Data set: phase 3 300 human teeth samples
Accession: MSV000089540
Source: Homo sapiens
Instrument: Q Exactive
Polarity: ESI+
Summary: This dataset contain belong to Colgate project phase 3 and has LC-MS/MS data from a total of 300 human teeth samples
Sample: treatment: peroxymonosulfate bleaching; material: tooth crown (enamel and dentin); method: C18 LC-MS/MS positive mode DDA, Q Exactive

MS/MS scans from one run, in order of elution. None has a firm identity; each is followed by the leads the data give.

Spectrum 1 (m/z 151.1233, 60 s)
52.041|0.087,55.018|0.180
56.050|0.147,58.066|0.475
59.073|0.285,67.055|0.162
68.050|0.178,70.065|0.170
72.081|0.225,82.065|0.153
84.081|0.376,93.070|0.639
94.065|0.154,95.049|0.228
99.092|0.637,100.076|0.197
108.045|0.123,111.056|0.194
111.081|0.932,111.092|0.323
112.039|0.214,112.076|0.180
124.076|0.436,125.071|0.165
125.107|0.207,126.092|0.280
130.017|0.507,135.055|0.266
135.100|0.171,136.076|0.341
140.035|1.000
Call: Ion formula C9H15N2+; adduct and structure open. This scan alone may not settle the call. Some main peaks are unassigned, so the spectrum may be mixed.

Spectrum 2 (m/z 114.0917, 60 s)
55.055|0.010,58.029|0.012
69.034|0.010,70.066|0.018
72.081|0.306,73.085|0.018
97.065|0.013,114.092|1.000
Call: C6H12NO+; most likely C6H11NO as [M+H]+. No structure assigned.
Peaks:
- m/z 70.066 C4H8N+ loss of C2H4O
- m/z 72.081 C4H10N+ loss of C2H2O
- m/z 97.065 C6H9O+ loss of NH3
- m/z 114.092 C6H12NO+ precursor

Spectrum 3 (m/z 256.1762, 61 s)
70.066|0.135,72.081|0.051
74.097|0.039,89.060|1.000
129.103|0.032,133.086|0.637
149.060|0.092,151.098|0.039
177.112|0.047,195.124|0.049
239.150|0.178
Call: Tentatively pentaethylene glycol, OCCOCCOCCOCCOCCO (C10H22O6, [M+NH4]+).
Ranked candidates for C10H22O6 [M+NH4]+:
- pentaethylene glycol, OCCOCCOCCOCCOCCO 57%
- none of these 43%
Peaks:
- m/z 89.060 C4H9O2+
- m/z 133.086 C6H13O3+
- m/z 177.112 C8H17O4+ loss of C2H9NO2
- m/z 195.124 C8H19O5+ loss of C2H7NO
- m/z 239.150 C10H23O6+ loss of NH3

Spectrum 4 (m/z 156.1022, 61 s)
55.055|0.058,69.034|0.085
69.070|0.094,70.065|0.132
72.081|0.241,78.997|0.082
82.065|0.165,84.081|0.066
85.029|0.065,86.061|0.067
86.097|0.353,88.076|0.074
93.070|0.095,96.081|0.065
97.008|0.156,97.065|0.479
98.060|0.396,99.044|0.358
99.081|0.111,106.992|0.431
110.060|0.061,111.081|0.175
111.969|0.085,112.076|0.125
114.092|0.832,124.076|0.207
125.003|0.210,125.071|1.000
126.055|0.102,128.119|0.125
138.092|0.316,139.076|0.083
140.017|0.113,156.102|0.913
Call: C8H14NO2+; most likely C8H13NO2 as [M+H]+. No structure assigned.
Peaks:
- m/z 55.055 C4H7+
- m/z 69.034 C4H5O+ loss of C4H9NO
- m/z 69.070 C5H9+ loss of C3H5NO2
- m/z 70.065 C4H8N+ loss of C4H6O2
- m/z 72.081 C4H10N+ loss of C4H4O2
- m/z 82.065 C5H8N+ loss of C3H6O2
- m/z 84.081 C5H10N+ loss of C3H4O2
- m/z 85.029 C4H5O2+ loss of C4H9N
- m/z 86.061 C4H8NO+ loss of C4H6O
- m/z 86.097 C5H12N+ loss of C3H2O2
- m/z 88.076 C4H10NO+ loss of C4H4O
- m/z 93.070 C7H9+ loss of CH5NO2
- m/z 96.081 C6H10N+ loss of C2H4O2
- m/z 97.065 C6H9O+ loss of C2H5NO
- m/z 98.060 C5H8NO+ loss of C3H6O
- m/z 99.044 C5H7O2+ loss of C3H7N
- m/z 99.081 C6H11O+ loss of C2H3NO
- m/z 110.060 C6H8NO+ loss of C2H6O
- m/z 111.081 C7H11O+ loss of CH3NO
- m/z 112.076 C6H10NO+ loss of C2H4O
- m/z 114.092 C6H12NO+ loss of C2H2O
- m/z 124.076 C7H10NO+ loss of CH4O
- m/z 126.055 C6H8NO2+ loss of C2H6
- m/z 138.092 C8H12NO+ loss of H2O
- m/z 139.076 C8H11O2+ loss of NH3
- m/z 156.102 C8H14NO2+ precursor

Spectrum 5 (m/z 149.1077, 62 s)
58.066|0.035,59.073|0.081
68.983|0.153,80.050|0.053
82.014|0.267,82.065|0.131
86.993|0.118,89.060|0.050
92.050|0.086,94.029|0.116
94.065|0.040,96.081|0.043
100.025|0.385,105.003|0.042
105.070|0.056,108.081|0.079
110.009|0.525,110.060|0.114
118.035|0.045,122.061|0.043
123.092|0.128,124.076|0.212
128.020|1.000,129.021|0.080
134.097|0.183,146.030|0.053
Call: Ion formula C9H13N2+; adduct and structure open. This scan alone may not settle the call. Some main peaks are unassigned, so the spectrum may be mixed.

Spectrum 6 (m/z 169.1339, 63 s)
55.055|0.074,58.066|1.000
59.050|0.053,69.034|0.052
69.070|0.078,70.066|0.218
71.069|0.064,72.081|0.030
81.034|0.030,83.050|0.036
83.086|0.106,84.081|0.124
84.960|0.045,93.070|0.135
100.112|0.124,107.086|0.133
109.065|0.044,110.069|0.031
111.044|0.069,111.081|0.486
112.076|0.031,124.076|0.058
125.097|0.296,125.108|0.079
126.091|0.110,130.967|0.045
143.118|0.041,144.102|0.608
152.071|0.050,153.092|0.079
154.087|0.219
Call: Ion formula probably C9H17N2O+.
Peaks:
- m/z 55.055 C4H7+
- m/z 58.066 C3H8N+
- m/z 59.050 C3H7O+
- m/z 69.034 C4H5O+
- m/z 69.070 C5H9+
- m/z 70.066 C4H8N+ loss of C5H9NO
- m/z 83.086 C6H11+ loss of C3H6N2O
- m/z 84.081 C5H10N+ loss of C4H7NO
- m/z 93.070 C7H9+ loss of C2H8N2O
- m/z 100.112 C6H14N+ loss of C3H3NO
- m/z 107.086 C8H11+ loss of CH6N2O
- m/z 109.065 C7H9O+ loss of C2H8N2
- m/z 111.081 C7H11O+ loss of C2H6N2
- m/z 124.076 C7H10NO+ loss of C2H7N
- m/z 125.097 C8H13O+ loss of CH4N2
- m/z 125.108 C7H13N2+ loss of C2H4O
- m/z 126.091 C7H12NO+ loss of C2H5N
- m/z 143.118 C7H15N2O+ loss of C2H2

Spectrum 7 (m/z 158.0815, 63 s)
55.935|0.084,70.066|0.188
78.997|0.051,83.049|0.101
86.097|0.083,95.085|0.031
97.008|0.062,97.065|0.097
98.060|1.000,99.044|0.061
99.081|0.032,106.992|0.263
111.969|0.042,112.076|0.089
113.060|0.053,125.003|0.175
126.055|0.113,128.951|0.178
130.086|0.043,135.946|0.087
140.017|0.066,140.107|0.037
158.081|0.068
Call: C7H12NO3+; most likely C7H11NO3 as [M+H]+. No structure assigned.
Peaks:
- m/z 70.066 C4H8N+ loss of C3H4O3
- m/z 83.049 C5H7O+ loss of C2H5NO2
- m/z 86.097 C5H12N+ loss of C2O3
- m/z 97.065 C6H9O+ loss of CH3NO2
- m/z 98.060 C5H8NO+ loss of C2H4O2
- m/z 99.044 C5H7O2+ loss of C2H5NO
- m/z 112.076 C6H10NO+ loss of CH2O2
- m/z 113.060 C6H9O2+ loss of CH3NO
- m/z 126.055 C6H8NO2+ loss of CH4O
- m/z 130.086 C6H12NO2+ loss of CO
- m/z 158.081 C7H12NO3+ precursor

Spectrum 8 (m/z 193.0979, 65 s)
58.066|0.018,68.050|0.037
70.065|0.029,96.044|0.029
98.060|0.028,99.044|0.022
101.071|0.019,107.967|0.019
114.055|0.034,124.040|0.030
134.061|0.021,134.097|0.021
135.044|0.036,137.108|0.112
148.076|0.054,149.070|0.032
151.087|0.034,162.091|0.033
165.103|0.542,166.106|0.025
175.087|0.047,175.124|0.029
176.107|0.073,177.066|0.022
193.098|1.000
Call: Ion formula probably C10H13N2O2+.
Ranked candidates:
- O=C1C2CCCN2C(=O)C2=CCCN12 as [M+H]+ (in silico) 13%
- Pelopurin A, O=C1C2CCCN2C(=O)C2(O)CCCN12 as [M+H-H2O]+ 4%
- none of these 83%
Peaks:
- m/z 68.050 C4H6N+
- m/z 70.065 C4H8N+
- m/z 96.044 C5H6NO+ loss of C5H7NO
- m/z 98.060 C5H8NO+ loss of C5H5NO
- m/z 99.044 C5H7O2+ loss of C5H6N2
- m/z 114.055 C5H8NO2+ loss of C5H5N
- m/z 124.040 C6H6NO2+ loss of C4H7N
- m/z 135.044 C8H7O2+ loss of C2H6N2
- m/z 137.108 C8H13N2+ loss of C2O2
- m/z 148.076 C9H10NO+ loss of CH3NO
- m/z 149.070 C8H9N2O+ loss of C2H4O
- m/z 151.087 C8H11N2O+ loss of C2H2O
- m/z 165.103 C9H13N2O+ loss of CO
- m/z 175.087 C10H11N2O+ loss of H2O
- m/z 177.066 C9H9N2O2+ loss of CH4
- m/z 193.098 C10H13N2O2+ precursor
